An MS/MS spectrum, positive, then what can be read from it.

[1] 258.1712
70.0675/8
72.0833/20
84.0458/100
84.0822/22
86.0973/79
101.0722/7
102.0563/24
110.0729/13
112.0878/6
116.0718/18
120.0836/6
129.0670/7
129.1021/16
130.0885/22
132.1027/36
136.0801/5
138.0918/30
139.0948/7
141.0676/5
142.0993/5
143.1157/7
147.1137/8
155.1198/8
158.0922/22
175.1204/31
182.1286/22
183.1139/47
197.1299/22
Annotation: Best ion formula, uncertain: C13H24NO4+. This spectrum alone may not be enough to confirm it. (p = 0.72). Eluted at 45 s.
Possible structures for C13H23NO4 [M+H]+ (probability): 4-oxo-4-(2,2,6,6-tetramethylpiperidin-4-yl)oxybutanoic acid, CC1(C)CC(OC(=O)CCC(=O)O)CC(C)(C)N1: 0.26; none of these: 0.74
Annotated peaks: m/z 84.0458 C4H6NO+ loss of C9H18O3; m/z 84.0822 C5H10N+ loss of C8H14O4; m/z 86.0973 C5H12N+ loss of C8H12O4; m/z 102.0563 C4H8NO2+ loss of C9H16O2; m/z 116.0718 C5H10NO2+ loss of C8H14O2; m/z 132.1027 C6H14NO2+ loss of C7H10O2; m/z 138.0918 C8H12NO+ loss of C5H12O3

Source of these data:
Species: Mus musculus
MS platform: impact
Method: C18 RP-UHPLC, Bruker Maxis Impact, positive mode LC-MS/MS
Tags: GNPS, Metabolomics, mus musculus
